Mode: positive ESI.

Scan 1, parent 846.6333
67.055 4 = C5H7+,
69.071 18 = C5H9+,
71.074 4,
71.086 14 = C5H11+,
80.948 9,
81.070 4,
83.086 25 = C6H11+,
85.102 4 = C6H13+,
86.097 57 = C5H12N+,
90.977 24,
93.070 2,
95.086 9 = C7H11+,
97.102 27 = C7H13+,
109.102 3,
111.117 11 = C8H15+,
121.102 3,
123.117 3,
125.133 2,
146.982 100 = C2H5NaO4P+,
158.964 15,
198.958 2,
216.923 18,
218.921 2,
226.951 26,
524.954 2,
540.077 2,
595.468 3,
596.469 3,
641.584 12 = C41H78NaO3+,
663.567 44,
664.572 8,
687.483 3,
688.492 2,
715.123 2,
786.505 3,
787.563 18 = C45H81NaO7P+ loss of C3H9N
Identity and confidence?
Tentative composition C48H90NNaO7P+. This spectrum alone may not be enough to confirm it. Confidence 0.71. Elutes at 73.2 min.

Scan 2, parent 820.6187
57.034 8 = C3H5O+,
57.071 18 = C4H9+,
69.071 18 = C5H9+,
71.086 20 = C5H11+,
80.949 5,
81.070 7 = C6H9+,
83.086 18 = C6H11+,
85.102 14 = C6H13+,
86.097 47 = C5H12N+,
90.977 14,
95.086 8 = C7H11+,
97.102 21 = C7H13+,
109.101 5 = C8H13+,
111.117 8 = C8H15+,
146.982 100 = C2H5NaO4P+,
158.964 8,
216.923 15,
218.920 8,
226.952 20,
615.571 16,
637.552 33,
638.556 7,
761.543 17
Identity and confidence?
Tentatively the lipid PC O-38:3 (C46H88NO7P, [M+Na]+). Confidence 0.55. Elutes at 73.2 min.

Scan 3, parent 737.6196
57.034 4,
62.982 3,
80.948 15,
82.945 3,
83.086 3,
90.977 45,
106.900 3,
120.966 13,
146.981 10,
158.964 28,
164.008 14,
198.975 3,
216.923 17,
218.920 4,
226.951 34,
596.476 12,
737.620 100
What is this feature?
Small ions: 83.086 C6H11+, 57.034 C3H5O+. Elutes at 73.2 min.

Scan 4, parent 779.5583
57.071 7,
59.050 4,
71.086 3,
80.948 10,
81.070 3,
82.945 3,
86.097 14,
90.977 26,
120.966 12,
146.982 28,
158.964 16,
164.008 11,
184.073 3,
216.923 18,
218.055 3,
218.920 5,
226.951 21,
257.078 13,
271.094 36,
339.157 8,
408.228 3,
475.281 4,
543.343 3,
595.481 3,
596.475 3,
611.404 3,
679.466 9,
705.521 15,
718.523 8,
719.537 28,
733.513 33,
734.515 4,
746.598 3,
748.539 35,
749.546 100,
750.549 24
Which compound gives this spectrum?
Small ions: 86.097 C5H12N+, 57.071 C4H9+. Elutes at 73.2 min.

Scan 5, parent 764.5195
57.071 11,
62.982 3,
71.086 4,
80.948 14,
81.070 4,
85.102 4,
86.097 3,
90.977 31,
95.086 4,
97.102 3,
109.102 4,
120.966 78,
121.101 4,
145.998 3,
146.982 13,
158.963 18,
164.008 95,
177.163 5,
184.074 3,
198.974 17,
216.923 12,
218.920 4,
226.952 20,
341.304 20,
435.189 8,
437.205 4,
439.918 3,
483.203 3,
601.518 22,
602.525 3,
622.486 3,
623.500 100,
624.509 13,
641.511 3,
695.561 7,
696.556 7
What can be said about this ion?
Tentative composition C41H76NNaO8P+. Elutes at 73.2 min.

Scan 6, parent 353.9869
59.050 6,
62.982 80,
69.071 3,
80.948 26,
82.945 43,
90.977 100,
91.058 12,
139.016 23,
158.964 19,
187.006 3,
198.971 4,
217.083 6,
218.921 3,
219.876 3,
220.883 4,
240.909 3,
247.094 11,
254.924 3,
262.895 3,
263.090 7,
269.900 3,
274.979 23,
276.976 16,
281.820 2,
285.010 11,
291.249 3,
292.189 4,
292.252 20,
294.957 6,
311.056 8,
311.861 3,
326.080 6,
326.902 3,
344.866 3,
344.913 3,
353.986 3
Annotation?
Likely inorganic or metal-containing ion. Confidence 0.80. Elutes at 73.2 min.

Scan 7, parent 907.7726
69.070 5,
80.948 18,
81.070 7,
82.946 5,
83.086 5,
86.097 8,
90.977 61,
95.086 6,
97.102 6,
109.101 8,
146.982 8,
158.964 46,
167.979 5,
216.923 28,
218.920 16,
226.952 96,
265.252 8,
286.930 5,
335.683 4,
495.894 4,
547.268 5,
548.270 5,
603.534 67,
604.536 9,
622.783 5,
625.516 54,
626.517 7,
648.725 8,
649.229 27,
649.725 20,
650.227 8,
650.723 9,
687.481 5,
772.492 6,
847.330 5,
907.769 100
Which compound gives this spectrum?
Small ions: 109.101 C8H13+, 97.102 C7H13+, 95.086 C7H11+, 86.097 C5H12N+, 83.086 C6H11+, 81.070 C6H9+, 69.070 C5H9+. Elutes at 73.2 min.

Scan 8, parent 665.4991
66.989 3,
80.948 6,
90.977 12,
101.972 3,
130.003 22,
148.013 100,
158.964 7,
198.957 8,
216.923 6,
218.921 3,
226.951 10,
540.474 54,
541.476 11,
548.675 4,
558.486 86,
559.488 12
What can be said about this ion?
Tentative composition C36H71N2NaO5P+. This ion alone may not settle the call. Elutes at 73.2 min.

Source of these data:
Sample origin: Bathymodiolus gladius
MS platform: Q Exactive
Preparation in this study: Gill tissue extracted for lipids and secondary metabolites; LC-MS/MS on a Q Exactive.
Run details: material: gill tissue
Project: Bathymodiolus comp
